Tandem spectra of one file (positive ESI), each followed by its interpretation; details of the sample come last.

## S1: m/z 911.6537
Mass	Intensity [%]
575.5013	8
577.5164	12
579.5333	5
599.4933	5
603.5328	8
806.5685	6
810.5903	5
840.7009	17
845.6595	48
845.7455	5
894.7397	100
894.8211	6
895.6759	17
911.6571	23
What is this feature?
Ion formula probably C57H92KO6+. Another ion of the same compound would help confirm this. RT 9.7 min.

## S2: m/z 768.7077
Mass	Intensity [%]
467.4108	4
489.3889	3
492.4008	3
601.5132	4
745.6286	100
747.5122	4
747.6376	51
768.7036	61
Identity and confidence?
Ion formula probably C47H94NO6+. Much of the strong signal is not assigned to this ion. RT 9.9 min.

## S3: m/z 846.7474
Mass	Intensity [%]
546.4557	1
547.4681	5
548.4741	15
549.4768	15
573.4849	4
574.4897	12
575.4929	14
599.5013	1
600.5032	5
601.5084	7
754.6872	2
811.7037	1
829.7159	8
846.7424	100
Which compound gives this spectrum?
Ion formula probably C53H98NO6+. The selected precursor is its M+2 isotope peak. RT 10.0 min.

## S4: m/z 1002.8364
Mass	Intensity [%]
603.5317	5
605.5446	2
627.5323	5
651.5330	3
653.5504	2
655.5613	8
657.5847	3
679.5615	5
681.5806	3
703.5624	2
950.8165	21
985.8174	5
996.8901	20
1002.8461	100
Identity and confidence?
Ion formula probably C65H110NO6+. The selected precursor is its M+2 isotope peak. RT 10.6 min.

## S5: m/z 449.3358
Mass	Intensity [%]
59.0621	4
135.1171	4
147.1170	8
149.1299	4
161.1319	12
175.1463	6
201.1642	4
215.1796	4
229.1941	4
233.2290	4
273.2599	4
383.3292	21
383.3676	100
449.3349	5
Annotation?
By mass alone: 161.1319 C12H17+, 147.1170 C11H15+. RT 11.2 min.

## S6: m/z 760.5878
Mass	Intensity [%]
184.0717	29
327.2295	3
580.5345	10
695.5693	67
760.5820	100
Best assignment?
Ion formula probably C42H83NO8P+. This scan alone may not settle the call. RT 11.4 min.

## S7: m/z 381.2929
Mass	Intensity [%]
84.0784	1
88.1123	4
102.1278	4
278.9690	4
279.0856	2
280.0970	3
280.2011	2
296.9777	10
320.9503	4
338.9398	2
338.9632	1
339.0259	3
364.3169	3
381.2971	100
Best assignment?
By mass alone: 102.1278 C6H16N+, 88.1123 C5H14N+. RT 16.9 min.

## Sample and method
Organism: Mus musculus
Study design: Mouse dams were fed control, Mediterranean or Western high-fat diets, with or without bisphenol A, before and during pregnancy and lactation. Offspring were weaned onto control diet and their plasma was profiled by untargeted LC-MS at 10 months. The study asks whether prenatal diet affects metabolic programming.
Preparation in this study: Plasma from 10-month-old offspring analysed by untargeted QTOF LC-MS; pooled plasma, experiment pool and lipid standard runs included.
Sample metadata: treatment: maternal Western diet plus BPA; time: 10 months; material: plasma
Project: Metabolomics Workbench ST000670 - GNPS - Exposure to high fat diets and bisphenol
Tags: Metabolomics Workbench, ST000670, MS analysis
